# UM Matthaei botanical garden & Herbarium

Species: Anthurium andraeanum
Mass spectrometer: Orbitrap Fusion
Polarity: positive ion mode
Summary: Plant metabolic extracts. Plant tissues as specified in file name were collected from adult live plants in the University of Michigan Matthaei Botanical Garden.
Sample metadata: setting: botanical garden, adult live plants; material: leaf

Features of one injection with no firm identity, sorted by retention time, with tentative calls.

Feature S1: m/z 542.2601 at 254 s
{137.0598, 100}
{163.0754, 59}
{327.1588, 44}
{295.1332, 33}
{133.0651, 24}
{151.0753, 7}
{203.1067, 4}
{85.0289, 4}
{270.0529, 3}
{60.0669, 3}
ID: Tentatively Secoisolariciresinol monoglucoside, COc1cc(CC(CO)C(COC2OC(CO)C(O)C(O)C2O)Cc2ccc(O)c(OC)c2)ccc1O or a related isomer (C26H36O11, [M+NH4]+). Likely class: Lignan glycosides.
Ranked candidates for C26H36O11 [M+NH4]+: Secoisolariciresinol monoglucoside, COc1cc(CC(CO)C(COC2OC(CO)C(O)C(O)C2O)Cc2ccc(O)c(OC)c2)ccc1O: 0.53; COc1cc(CC(CO)C(CO)Cc2ccc(OC3OC(CO)C(O)C(O)C3O)c(OC)c2)ccc1O: 0.10; not listed: 0.37

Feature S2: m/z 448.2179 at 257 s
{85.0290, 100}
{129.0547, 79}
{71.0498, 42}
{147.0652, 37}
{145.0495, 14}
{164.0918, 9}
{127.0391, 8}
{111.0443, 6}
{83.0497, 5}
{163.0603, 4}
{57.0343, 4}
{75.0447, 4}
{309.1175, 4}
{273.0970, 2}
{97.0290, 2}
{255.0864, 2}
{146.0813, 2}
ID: Main product ions: 129.0547 C6H9O3+, 85.0290 C4H5O2+. Tentatively CC1OC(OC2C(O)C(CO)OC(OCCc3ccccc3)C2O)C(O)C(O)C1O or a related isomer (C20H30O10, [M+NH4]+). Likely class: Organooxygen compounds.
Ranked candidates for C20H30O10 [M+NH4]+: 2-Phenylethyl D-rutinoside, CC1OC(OCC2OC(OCCc3ccccc3)C(O)C(O)C2O)C(O)C(O)C1O: 0.30; CC1OC(OC2C(O)C(CO)OC(OCCc3ccccc3)C2O)C(O)C(O)C1O: 0.05; CC1OC(OC2C(OCCc3ccccc3)OC(CO)C(O)C2O)C(O)C(O)C1O: 0.04; not listed: 0.61

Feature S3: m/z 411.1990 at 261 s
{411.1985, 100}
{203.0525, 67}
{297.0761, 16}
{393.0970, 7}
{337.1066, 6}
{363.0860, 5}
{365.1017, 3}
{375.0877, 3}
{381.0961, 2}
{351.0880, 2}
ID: Ion formula probably C19H32NaO8+.
Ranked candidates for C19H32O8 [M+Na]+: Dihydroroseoside, CC(C=CC1(O)C(C)CC(=O)CC1(C)C)OC1OC(CO)C(O)C(O)C1O: 0.11; not listed: 0.89

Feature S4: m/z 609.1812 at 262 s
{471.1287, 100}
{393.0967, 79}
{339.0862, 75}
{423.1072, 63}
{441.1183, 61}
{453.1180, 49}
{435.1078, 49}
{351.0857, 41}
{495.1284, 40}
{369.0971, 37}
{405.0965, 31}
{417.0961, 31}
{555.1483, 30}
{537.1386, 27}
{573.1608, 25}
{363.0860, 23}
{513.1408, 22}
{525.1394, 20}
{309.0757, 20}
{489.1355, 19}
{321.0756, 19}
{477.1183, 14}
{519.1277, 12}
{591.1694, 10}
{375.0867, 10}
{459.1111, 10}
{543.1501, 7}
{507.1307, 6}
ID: Mass differences fit H2O to 591.1694, 2 H2O to 573.1608, 3 H2O to 555.1483. Tentatively COc1ccc(-c2cc(=O)c3c(O)c(C4OC(CO)C(O)C(O)C4O)c(O)c(C4OC(CO)C(O)C(O)C4O)c3o2)cc1 or a related isomer (C28H32O15, [M+H]+).
Ranked candidates for C28H32O15 [M+H]+: COc1ccc(-c2cc(=O)c3c(O)c(C4OC(CO)C(O)C(O)C4O)c(O)c(C4OC(CO)C(O)C(O)C4O)c3o2)cc1: 0.19; 3,6-Diglucopyranosyl-5,7-dihydroxy-4'-methoxyflavone, COc1ccc(-c2oc3cc(O)c(C4OC(CO)C(O)C(O)C4O)c(O)c3c(=O)c2C2OC(CO)C(O)C(O)C2O)cc1: 0.10; not listed: 0.71

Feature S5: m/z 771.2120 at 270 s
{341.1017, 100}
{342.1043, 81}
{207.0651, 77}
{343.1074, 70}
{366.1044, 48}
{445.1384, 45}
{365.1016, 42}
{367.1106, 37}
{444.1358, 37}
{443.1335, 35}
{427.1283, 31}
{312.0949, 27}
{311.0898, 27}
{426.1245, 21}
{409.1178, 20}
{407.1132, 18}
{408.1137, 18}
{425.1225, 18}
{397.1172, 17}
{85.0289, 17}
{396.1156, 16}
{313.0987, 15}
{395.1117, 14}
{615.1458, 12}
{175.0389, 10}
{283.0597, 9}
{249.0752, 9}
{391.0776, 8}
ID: Ion formula probably C37H39O18+. This scan alone may not settle the call.

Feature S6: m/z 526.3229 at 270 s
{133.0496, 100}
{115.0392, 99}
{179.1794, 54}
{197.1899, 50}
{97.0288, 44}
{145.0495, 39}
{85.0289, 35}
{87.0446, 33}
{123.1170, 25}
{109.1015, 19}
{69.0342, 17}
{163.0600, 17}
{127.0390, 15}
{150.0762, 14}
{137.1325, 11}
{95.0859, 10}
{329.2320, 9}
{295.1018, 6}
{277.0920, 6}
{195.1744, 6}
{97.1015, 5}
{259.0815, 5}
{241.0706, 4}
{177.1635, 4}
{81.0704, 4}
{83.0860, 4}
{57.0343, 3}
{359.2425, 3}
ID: Peaks explained: 197.1899 C13H25O+, 179.1794 C13H23+, 145.0495 C6H9O4+, 133.0496 C5H9O4+, 115.0392 C5H7O3+, 97.0288 C5H5O2+. Tentatively CC(O)CCC1C(C)CC(OC2OC(COC3OCC(O)(CO)C3O)C(O)C(O)C2O)CC1(C)C or a related isomer (C24H44O11, [M+NH4]+).

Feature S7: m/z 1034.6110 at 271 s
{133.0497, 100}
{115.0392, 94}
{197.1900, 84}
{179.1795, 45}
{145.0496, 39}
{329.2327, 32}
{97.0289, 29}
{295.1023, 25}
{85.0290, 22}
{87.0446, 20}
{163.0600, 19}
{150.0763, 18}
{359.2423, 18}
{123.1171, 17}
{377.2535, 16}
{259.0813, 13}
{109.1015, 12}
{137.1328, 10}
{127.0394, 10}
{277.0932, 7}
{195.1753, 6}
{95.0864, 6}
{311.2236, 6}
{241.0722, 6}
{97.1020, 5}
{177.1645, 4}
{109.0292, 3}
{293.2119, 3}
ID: Ion C48H92NO22+, likely [2M+NH4]+ of C24H44O11; structure open. This ion alone may not settle the call.

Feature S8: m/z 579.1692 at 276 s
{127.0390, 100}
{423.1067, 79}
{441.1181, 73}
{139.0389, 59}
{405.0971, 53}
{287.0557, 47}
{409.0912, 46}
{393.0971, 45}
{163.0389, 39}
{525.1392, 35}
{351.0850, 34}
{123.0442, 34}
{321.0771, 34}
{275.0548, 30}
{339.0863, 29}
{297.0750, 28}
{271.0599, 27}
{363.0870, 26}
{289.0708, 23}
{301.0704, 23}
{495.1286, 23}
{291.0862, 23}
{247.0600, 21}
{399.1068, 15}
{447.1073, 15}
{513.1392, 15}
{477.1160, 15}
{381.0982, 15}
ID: Mass differences fit 3 H2O to 525.1392, C6H12O6 to 399.1068. [M+H]+ of C27H30O14; probably O=c1cc(-c2ccccc2)oc2c(C3OC(CO)C(O)C(O)C3O)c(O)c(C3OC(CO)C(O)C(O)C3O)c(O)c12 or a near isomer. This scan alone may not settle the call.

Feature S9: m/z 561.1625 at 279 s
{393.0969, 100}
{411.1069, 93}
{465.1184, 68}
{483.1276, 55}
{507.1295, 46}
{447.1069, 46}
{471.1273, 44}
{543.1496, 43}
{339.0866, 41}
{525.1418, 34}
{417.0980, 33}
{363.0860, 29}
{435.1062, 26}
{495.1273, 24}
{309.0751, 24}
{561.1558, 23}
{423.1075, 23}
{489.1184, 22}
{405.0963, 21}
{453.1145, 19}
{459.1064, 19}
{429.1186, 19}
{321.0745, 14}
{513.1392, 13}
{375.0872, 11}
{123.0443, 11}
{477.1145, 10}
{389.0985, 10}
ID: Mass differences fit 2 H2O to 525.1418, 3 H2O to 507.1295. Ion formula probably C27H29O13+. Likely class: Flavonoids.

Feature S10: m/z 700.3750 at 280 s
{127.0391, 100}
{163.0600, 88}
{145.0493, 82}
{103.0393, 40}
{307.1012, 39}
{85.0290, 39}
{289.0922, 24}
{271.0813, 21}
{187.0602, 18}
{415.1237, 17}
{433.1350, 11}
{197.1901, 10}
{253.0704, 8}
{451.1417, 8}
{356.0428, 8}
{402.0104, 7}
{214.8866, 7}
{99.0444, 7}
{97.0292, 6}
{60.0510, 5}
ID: Ion formula probably C31H58NO16+. This ion alone may not settle the call.

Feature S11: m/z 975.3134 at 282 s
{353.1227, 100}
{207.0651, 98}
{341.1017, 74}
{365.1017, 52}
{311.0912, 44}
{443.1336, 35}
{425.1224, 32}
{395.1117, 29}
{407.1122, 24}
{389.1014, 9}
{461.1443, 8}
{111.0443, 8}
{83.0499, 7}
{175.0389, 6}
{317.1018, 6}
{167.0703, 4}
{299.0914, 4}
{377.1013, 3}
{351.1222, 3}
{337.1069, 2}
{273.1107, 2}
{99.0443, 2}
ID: Low-mass fragments fit 111.0443 C6H7O2+, 83.0499 C5H7O+. No confident formula. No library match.

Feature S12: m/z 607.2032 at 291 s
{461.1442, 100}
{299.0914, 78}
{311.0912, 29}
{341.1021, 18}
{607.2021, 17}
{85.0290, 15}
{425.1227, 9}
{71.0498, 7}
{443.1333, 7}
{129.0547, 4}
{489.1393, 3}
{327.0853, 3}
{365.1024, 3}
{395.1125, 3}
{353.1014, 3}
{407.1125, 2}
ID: Mass differences fit C6H10O4 to 461.1442. [M+H]+ of C29H34O14; probably embinin, COc1ccc(-c2cc(=O)c3c(O)c(C4OC(CO)C(O)C(O)C4OC4OC(C)C(O)C(O)C4O)c(OC)cc3o2)cc1 or a near isomer.

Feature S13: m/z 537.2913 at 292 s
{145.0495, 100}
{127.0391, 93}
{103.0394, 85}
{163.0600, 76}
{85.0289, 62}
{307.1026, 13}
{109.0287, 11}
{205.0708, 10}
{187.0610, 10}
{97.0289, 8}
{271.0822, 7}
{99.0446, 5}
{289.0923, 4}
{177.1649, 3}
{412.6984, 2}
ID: Ion C25H45O12+, likely [M+H]+ of C25H44O12; structure open.

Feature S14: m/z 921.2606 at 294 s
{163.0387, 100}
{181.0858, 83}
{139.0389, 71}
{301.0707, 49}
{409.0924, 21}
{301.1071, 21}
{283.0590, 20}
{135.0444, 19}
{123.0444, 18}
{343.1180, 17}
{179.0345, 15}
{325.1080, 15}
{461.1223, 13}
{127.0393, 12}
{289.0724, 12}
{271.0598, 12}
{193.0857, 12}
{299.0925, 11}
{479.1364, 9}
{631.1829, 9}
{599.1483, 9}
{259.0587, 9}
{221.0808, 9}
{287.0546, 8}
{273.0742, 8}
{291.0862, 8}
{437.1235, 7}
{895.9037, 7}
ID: Low-mass fragments fit 139.0389 C7H7O3+, 127.0393 C6H7O3+, 123.0444 C7H7O2+. No confident formula. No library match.

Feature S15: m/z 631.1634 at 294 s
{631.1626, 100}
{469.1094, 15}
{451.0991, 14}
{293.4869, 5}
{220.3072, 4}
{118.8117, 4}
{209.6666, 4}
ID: Mass differences fit C6H10O5 to 469.1094, C6H12O6 to 451.0991. Tentatively Spinosin, COc1cc2oc(-c3ccc(O)cc3)cc(=O)c2c(O)c1C1OC(CO)C(O)C(O)C1OC1OC(CO)C(O)C(O)C1O or a related isomer (C28H32O15, [M+Na]+). This scan alone may not settle the call.
Ranked candidates for C28H32O15 [M+Na]+: Spinosin, COc1cc2oc(-c3ccc(O)cc3)cc(=O)c2c(O)c1C1OC(CO)C(O)C(O)C1OC1OC(CO)C(O)C(O)C1O: 0.35; COc1cc2oc(-c3ccc(O)cc3)cc(=O)c2c(OC2OC(CO)C(O)C(O)C2O)c1C1OC(CO)C(O)C(O)C1O: 0.04; not listed: 0.61

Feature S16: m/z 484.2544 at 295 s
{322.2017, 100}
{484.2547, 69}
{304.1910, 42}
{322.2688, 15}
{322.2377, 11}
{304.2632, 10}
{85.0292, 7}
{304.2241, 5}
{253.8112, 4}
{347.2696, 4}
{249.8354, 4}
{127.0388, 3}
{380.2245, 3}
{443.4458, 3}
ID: Mass differences fit C6H10O5 to 322.2017, C6H12O6 to 304.1910. Ion C24H38NO9+, likely [M+H]+ of C24H37NO9; structure open.

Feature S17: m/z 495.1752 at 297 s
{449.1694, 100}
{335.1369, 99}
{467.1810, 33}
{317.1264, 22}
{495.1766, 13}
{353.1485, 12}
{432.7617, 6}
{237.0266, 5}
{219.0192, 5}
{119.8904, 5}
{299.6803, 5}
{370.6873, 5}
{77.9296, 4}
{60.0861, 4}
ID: Mass differences fit CO to 467.1810, CH2O2 to 449.1694. Formula candidates: C26H27N2O8+ (75% of fragment height); C19H32N2O11P+ (75% of fragment height). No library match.

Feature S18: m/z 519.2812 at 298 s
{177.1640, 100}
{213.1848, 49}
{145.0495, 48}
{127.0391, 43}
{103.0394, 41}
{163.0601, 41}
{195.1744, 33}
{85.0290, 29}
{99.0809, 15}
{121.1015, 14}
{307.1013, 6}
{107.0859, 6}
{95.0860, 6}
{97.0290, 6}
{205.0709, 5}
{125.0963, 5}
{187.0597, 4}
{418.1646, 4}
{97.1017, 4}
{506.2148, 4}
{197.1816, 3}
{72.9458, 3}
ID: Mass differences fit C12H20O10 to 195.1744. Ion C25H43O11+, likely [M+H]+ of C25H42O11; structure open.

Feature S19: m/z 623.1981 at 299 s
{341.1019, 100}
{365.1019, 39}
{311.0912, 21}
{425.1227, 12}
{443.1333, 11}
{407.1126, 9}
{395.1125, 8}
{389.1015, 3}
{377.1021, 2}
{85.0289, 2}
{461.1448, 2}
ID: Mass differences fit C6H12O6 to 443.1333. Tentatively COc1ccc(-c2cc(=O)c3c(O)c(C4OC(CO)C(O)C(O)C4OC4OC(CO)C(O)C(O)C4O)c(OC)cc3o2)cc1 or a related isomer (C29H34O15, [M+H]+). Likely class: Flavonoids.
